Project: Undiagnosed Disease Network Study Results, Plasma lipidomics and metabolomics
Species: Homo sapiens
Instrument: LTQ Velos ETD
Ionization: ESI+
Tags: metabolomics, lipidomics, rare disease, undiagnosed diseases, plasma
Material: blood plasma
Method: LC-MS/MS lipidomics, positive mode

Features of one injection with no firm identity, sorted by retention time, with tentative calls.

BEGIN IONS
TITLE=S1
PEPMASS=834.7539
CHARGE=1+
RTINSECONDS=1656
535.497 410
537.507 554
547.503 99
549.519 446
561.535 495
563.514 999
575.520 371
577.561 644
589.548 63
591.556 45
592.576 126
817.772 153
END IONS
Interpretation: Tentative composition C52H100NO6+.

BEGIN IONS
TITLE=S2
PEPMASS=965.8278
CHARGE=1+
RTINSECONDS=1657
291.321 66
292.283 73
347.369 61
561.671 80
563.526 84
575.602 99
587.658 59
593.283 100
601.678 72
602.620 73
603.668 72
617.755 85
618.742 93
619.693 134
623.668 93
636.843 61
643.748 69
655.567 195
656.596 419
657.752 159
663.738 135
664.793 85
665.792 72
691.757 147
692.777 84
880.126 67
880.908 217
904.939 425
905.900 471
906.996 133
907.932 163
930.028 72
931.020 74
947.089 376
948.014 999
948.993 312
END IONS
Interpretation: Tentative composition C61H109N2O6+. This ion alone may not settle the call.

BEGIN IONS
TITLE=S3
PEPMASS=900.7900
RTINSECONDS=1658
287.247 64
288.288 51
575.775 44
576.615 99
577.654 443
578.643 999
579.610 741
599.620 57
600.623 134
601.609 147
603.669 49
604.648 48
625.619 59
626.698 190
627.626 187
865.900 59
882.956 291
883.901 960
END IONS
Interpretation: Tentative composition C57H104NO6+. What was isolated is the M+2 isotope of that ion.

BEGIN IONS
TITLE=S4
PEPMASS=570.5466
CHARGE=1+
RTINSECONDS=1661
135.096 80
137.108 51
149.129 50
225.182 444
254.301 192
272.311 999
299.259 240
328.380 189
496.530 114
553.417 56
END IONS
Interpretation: Tentative composition C35H72NO4+. A better scan would help confirm this.

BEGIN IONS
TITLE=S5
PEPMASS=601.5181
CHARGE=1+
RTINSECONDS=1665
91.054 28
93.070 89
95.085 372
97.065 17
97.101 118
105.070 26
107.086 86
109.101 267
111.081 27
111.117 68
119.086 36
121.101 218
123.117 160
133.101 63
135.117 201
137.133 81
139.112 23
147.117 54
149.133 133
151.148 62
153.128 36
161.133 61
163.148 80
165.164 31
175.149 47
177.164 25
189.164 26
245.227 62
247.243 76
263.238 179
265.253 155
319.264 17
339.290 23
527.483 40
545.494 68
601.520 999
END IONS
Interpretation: Tentative composition C39H69O4+. Estimated probability 0.85.
Assigned peaks: 91.054: C7H7+; 93.070: C7H9+; 95.085: C7H11+; 97.065: C6H9O+; 97.101: C7H13+; 105.070: C8H9+; 107.086: C8H11+; 109.101: C8H13+; 111.081: C7H11O+; 111.117: C8H15+; 119.086: C9H11+; 121.101: C9H13+; 123.117: C9H15+; 133.101: C10H13+; 135.117: C10H15+; 137.133: C10H17+; 139.112: C9H15O+; 147.117: C11H15+; 149.133: C11H17+; 151.148: C11H19+; 153.128: C10H17O+; 161.133: C12H17+; 163.148: C12H19+; 165.164: C12H21+; 175.149: C13H19+; 177.164: C13H21+; 189.164: C14H21+; 245.227: C18H29+; 247.243: C18H31+; 263.238: C18H31O+; 265.253: C18H33O+; 319.264: C21H35O2+; 339.290: C21H39O3+; 527.483: C36H63O2+; 545.494: C36H65O3+; 601.520: C39H69O4+ precursor

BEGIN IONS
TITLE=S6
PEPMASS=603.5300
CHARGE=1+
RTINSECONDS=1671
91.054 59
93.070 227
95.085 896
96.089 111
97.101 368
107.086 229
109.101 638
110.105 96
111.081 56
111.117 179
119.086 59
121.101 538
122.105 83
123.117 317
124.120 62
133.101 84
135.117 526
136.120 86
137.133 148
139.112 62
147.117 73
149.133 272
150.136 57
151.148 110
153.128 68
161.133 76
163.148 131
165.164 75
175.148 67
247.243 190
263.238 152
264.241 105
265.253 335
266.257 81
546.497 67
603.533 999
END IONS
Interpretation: Tentative formulas, best first: C34H71N2O6+ 0.69. Under C34H71N2O6+: fragments: 265.253 C18H33O+, 263.238 C18H31O+, 247.243 C18H31+, 175.148 C13H19+, 165.164 C12H21+, 163.148 C12H19+, 161.133 C12H17+, 153.128 C10H17O+, 151.148 C11H19+, 149.133 C11H17+, 147.117 C11H15+, 139.112 C9H15O+, 137.133 C10H17+, 135.117 C10H15+, 133.101 C10H13+, 123.117 C9H15+, 121.101 C9H13+, 119.086 C9H11+, 111.117 C8H15+, 111.081 C7H11O+, 109.101 C8H13+, 107.086 C8H11+, 97.101 C7H13+, 95.085 C7H11+, 93.070 C7H9+, 91.054 C7H7+.

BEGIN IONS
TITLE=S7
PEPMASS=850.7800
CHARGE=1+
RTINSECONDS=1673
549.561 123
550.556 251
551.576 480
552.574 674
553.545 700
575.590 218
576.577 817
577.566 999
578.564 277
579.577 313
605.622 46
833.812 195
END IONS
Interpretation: Tentative composition C53H102NO6+. What was isolated is the M+2 isotope of that ion.

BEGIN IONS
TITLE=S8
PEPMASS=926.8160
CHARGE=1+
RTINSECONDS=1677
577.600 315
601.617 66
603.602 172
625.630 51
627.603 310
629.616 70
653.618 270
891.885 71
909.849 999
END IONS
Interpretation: Tentative composition C59H108NO6+.
